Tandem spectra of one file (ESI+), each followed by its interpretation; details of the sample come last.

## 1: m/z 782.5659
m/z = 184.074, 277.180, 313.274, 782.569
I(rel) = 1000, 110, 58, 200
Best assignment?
Likely formula C44H80NO8P ([M+H]+, ion C44H81NO8P+). Class: Glycerophospholipids. RT 1092 s.

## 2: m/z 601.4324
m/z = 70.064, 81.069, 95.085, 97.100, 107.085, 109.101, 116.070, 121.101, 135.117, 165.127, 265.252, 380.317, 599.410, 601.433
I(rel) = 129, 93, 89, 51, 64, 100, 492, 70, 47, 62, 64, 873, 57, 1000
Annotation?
Ranked ion formulas (unconfirmed): C32H62N2O6P+ (95% of fragment height). Low-mass fragments fit 116.070 C5H10NO2+, 109.101 C8H13+, 95.085 C7H11+, 81.069 C6H9+, 70.064 C4H8N+. RT 1094 s.

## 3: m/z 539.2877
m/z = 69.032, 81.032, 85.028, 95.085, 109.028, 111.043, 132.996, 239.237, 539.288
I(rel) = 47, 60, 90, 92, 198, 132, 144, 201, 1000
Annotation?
Low-mass fragments fit 95.085 C7H11+, 85.028 C4H5O2+. RT 1098 s.

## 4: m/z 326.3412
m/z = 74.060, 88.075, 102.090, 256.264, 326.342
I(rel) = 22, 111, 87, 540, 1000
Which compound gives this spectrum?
Composition C21H44NO+; not identified further. RT 1099 s.

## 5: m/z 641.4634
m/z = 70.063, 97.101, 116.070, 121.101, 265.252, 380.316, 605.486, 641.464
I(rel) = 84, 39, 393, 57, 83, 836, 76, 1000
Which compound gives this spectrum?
Ranked ion formulas (unconfirmed): C37H61N4O5+ (82% of fragment height). Low-mass fragments fit 121.101 C9H13+, 116.070 C5H10NO2+. RT 1126 s.

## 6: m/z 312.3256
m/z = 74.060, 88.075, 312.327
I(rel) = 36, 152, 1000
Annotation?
Likely formula C20H41NO ([M+H]+, ion C20H42NO+). A better scan would help confirm this. RT 1130 s.
Possible structures for C20H41NO [M+H]+ (probability): 35% 4-hexadecylmorpholine, CCCCCCCCCCCCCCCCN1CCOCC1; 8% Icosanamide, CCCCCCCCCCCCCCCCCCCC(N)=O; 57% not listed

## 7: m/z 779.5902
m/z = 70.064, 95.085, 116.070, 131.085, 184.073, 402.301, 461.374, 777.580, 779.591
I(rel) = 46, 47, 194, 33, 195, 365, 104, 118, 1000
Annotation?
Low-mass fragments fit 131.085 C10H11+, 116.070 C5H10NO2+, 95.085 C7H11+. RT 1133 s.

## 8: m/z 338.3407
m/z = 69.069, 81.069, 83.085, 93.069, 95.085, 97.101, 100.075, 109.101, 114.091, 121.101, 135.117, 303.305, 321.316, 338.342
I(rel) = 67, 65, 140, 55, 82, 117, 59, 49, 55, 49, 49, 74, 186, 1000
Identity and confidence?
Likely formula C22H43NO ([M+H]+, ion C22H44NO+). Class: Fatty Acyls. RT 1135 s.

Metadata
Species: Acanthophora
Instrument: impact II
Preparation in this study: Organic extracts (MeOH; BuOH and EtOAc fractions of Dichothrix) analyzed by LC-MS/MS on a Bruker impact II.
Project: Sea Urchin Feeding studies
Keywords: cyanobacteria, algae, sea urchin, molassamide, dictyol B
